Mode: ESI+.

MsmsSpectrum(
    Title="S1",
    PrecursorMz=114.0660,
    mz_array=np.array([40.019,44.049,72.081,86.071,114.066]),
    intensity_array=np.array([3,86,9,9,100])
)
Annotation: [M+H]+ of C4H7N3O, probably Creatinine, CN1CC(=O)NC1=N. RT 9.7 min. Energy setting: 50.
Structure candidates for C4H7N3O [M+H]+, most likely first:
  Creatinine, CN1CC(=O)NC1=N (0.87)
  not listed (0.13)
Peaks:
  114.066 precursor
  86.071 C3H8N3+ (loss of CO)
  44.049 C2H6N+ (loss of C2H2N2O)

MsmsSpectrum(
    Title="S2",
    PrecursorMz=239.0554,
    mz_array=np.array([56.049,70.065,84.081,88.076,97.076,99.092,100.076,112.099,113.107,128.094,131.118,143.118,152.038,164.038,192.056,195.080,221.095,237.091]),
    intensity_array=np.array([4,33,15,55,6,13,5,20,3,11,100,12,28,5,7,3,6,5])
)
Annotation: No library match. Formula: undetermined. The spectrum may be mixed. RT 9.7 min. Energy setting: 50.

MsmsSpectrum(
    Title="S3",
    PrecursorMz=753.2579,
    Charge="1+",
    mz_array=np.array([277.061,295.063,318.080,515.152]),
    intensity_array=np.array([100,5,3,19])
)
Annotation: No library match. Ranked ion formulas (unconfirmed): C34H42N4NaO14+ (score 0.13, explains 95%). RT 9.7 min. Energy setting: 50.

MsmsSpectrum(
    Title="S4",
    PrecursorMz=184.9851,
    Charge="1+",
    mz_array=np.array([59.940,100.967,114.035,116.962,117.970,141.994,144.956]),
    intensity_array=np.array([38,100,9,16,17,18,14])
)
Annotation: Reads as inorganic or metal-containing ion. RT 9.7 min. Energy setting: 50.

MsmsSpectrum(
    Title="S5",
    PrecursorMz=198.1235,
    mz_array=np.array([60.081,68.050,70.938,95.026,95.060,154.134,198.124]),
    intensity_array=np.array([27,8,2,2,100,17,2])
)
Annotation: [M+H]+ of C9H15N3O2, probably Hercynine, C[N+](C)(C)C(Cc1cnc[nH]1)C(=O)[O-]. Class: Carboxylic acids and derivatives. RT 9.7 min. Energy setting: 50.
Structure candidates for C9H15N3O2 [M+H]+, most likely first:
  Hercynine, C[N+](C)(C)C(Cc1cnc[nH]1)C(=O)[O-] (0.71)
  not listed (0.29)
Peaks:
  198.124 precursor
  154.134 C8H16N3+ (loss of CO2)
  95.060 C5H7N2+ (loss of C4H9NO2)
  68.050 C4H6N+ (loss of C5H10N2O2)
  60.081 C3H10N+ protonated trimethylamine

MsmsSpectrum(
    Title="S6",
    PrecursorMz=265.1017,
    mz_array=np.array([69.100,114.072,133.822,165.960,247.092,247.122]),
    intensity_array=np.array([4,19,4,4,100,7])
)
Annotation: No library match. Ranked ion formulas (unconfirmed): C11H22O3PS+ (score 0.10, explains 43%). Neutral losses: H2O to 247.092. RT 9.8 min. Energy setting: 50.

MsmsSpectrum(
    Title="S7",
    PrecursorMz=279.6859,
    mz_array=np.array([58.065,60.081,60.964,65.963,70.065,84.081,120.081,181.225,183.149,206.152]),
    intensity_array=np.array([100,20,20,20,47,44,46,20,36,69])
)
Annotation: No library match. Formula: undetermined. RT 9.8 min. Energy setting: 50.

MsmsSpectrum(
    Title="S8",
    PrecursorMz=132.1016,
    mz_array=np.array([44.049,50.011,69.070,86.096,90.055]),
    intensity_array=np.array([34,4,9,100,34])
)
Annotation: Likely formula C6H13NO2 ([M+H]+, ion C6H14NO2+). Class: Carboxylic acids and derivatives. RT 9.8 min. Energy setting: 50.
Structure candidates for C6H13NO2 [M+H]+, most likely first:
  Leucine, CC(C)CC(N)C(=O)O (0.14)
  not listed (0.86)
Peaks:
  90.055 C3H8NO2+ (loss of C3H6)
  86.096 C5H12N+ (loss of CH2O2)
  69.070 C5H9+ (loss of CH5NO2)
  44.049 C2H6N+ (loss of C4H8O2)

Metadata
Source: Homo sapiens (uninfected)
Instrument: Thermo Orbitrap Exploris 240
This injection: time: 8 h; treatment: vehicle (DMSO); health: uninfected; material: red blood cells; chromatography: HILIC; Atlantis Premier BEH Z-HILIC (100 x 2.1mm, 1.7um)
Study: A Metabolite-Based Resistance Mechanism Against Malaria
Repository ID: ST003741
